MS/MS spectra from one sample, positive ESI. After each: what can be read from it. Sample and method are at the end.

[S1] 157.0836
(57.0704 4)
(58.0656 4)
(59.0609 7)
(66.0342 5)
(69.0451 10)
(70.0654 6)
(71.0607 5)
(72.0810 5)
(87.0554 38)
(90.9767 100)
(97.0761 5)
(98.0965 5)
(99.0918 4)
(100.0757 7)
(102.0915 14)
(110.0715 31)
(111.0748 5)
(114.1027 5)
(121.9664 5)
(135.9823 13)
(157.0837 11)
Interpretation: No annotation. Retention time: 432 s.

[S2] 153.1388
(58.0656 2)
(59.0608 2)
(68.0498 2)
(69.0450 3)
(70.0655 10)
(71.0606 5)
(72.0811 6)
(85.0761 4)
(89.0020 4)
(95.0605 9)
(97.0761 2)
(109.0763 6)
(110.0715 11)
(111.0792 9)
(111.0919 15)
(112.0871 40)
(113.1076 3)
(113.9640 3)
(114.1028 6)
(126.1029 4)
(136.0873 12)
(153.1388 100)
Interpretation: Fragment formulas: 111.0919 C6H11N2+, 95.0605 C5H7N2+, 70.0655 C4H8N+. Ion formula C9H17N2+; adduct and structure open. Retention time: 406 s.

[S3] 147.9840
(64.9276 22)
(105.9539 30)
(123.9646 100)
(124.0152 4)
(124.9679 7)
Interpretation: Reads as inorganic or metal-containing ion. Retention time: 504 s.

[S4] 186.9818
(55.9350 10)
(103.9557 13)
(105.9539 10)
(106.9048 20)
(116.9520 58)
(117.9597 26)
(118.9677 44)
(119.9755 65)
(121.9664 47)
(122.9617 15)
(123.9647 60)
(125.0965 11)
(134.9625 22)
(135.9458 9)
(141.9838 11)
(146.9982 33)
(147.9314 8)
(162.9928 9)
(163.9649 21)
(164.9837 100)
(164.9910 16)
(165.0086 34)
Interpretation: Reads as inorganic or metal-containing ion. Retention time: 363 s.

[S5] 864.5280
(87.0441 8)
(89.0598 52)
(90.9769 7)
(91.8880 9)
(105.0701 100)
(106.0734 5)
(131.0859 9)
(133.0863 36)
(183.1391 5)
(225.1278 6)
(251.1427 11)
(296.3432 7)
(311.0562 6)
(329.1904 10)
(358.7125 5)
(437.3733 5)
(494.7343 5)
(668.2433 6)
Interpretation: No annotation. Retention time: 371 s.

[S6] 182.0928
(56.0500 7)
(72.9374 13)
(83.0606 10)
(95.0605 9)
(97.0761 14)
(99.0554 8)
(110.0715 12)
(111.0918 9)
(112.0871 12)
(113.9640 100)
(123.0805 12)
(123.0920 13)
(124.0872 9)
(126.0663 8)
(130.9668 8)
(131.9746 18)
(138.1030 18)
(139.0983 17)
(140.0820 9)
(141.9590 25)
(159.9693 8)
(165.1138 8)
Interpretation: Best ion formula, uncertain: C8H12N3O2+. Another ion of the same compound would help confirm this. Much of the strong signal is not assigned to this ion. Retention time: 473 s.

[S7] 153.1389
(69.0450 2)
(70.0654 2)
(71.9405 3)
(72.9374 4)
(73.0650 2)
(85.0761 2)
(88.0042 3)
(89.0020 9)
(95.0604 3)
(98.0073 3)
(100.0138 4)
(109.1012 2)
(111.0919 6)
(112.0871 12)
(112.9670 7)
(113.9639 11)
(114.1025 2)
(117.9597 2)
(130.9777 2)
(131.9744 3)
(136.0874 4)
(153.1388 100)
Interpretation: Ion formula C9H17N2+; adduct and structure open. Another ion of the same compound would help confirm this. Retention time: 385 s.

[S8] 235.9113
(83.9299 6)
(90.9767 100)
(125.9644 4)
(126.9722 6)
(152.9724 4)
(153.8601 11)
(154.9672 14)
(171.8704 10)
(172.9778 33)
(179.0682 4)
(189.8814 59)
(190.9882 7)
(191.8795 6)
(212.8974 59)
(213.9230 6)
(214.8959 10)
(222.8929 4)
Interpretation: Reads as inorganic or metal-containing ion. Retention time: 499 s.

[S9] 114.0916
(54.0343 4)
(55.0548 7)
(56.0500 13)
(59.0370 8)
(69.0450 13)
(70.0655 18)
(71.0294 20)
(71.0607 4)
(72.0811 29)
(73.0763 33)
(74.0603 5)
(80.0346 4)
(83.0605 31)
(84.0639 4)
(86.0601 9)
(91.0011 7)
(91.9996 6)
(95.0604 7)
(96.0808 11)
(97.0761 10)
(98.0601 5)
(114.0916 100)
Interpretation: Assigned ions: 96.0808 C6H10N+, 72.0811 C4H10N+, 70.0655 C4H8N+, 56.0500 C3H6N+. Likely formula C6H11NO ([M+H]+, ion C6H12NO+). Retention time: 394 s.

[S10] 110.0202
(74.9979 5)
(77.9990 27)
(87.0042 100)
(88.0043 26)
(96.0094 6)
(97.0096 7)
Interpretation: Likely magnesium adduct ion: MgC2H4N3O+. A better scan would help confirm this. Retention time: 358 s.

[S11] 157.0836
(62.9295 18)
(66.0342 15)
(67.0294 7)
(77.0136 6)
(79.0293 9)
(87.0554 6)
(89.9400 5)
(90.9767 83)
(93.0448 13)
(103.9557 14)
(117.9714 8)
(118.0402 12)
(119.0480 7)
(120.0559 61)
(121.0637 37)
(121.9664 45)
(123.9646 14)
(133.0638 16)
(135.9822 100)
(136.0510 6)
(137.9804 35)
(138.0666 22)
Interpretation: Mass differences fit 2 H2O to 121.0637. Retention time: 493 s.

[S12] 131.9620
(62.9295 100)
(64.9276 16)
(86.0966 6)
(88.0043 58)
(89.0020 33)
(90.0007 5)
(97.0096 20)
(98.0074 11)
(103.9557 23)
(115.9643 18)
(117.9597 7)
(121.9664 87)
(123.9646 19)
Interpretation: Reads as inorganic or metal-containing ion. Retention time: 388 s.

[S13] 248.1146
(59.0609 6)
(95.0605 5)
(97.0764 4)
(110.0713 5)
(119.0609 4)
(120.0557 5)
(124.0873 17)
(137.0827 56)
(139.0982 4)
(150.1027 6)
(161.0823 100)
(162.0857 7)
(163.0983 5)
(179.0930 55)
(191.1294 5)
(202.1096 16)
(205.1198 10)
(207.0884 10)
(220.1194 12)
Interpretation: Fragments: 179.0930 C8H11N4O+, 161.0823 C8H9N4+, 137.0827 C6H9N4+. Best ion formula, uncertain: C11H14N5O2+. Retention time: 457 s.

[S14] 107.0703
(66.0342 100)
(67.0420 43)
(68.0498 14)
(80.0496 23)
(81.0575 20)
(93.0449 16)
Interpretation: No annotation. Retention time: 400 s.

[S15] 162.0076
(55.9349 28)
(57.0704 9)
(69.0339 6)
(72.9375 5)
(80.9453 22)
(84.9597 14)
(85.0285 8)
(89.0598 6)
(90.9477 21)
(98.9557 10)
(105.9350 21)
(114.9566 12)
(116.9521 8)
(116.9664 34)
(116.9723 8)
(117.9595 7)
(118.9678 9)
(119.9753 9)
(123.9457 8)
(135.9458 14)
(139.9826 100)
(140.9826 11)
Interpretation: Reads as inorganic or metal-containing ion. Retention time: 552 s.

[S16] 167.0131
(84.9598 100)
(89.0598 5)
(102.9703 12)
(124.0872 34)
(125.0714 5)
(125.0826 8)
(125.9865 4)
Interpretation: Likely calcium adduct ion: CaC5H7N2O2+. Retention time: 384 s.

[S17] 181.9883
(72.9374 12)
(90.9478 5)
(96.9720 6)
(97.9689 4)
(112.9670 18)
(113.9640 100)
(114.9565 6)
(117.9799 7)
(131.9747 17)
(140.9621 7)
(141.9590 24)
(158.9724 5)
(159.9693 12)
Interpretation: Reads as inorganic or metal-containing ion. Retention time: 382 s.

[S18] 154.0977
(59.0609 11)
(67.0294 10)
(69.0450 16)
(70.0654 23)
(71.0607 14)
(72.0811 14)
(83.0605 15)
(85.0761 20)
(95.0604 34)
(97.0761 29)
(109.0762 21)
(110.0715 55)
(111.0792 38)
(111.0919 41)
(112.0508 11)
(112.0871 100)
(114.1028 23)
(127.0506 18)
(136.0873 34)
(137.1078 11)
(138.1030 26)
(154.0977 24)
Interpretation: Fragments: 112.0871 C5H10N3+, 111.0919 C6H11N2+, 110.0715 C5H8N3+. Tentatively N-Acetylhistamine, CC(=O)NCCc1c[nH]cn1 (C7H11N3O, [M+H]+). Retention time: 466 s.
Candidates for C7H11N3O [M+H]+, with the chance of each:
  N-Acetylhistamine, CC(=O)NCCc1c[nH]cn1, p=0.57
  other, p=0.43

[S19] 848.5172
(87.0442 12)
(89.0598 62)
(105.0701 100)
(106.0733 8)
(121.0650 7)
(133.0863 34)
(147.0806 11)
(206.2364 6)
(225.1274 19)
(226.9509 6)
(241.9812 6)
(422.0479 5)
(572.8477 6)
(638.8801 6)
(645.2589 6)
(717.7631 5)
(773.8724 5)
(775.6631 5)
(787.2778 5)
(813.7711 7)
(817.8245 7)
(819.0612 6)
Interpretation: Fragment formulas: 225.1274 C16H17O+, 147.0806 C10H11O+, 121.0650 C8H9O+, 105.0701 C8H9+, 87.0442 C4H7O2+. Best ion formula, uncertain: C46H74NO13+. Retention time: 334 s.
Candidates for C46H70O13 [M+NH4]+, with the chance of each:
  CC(OCCOCCOCCOCCOCCOCCOCCOCCOCCOCCOCCOCCOc1ccc(C(C)c2ccccc2)cc1)c1ccccc1 (in silico), p=0.11
  other, p=0.89

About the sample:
MS platform: Q Exactive
Study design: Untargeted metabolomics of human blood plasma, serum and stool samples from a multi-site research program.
Run type: blank
Study: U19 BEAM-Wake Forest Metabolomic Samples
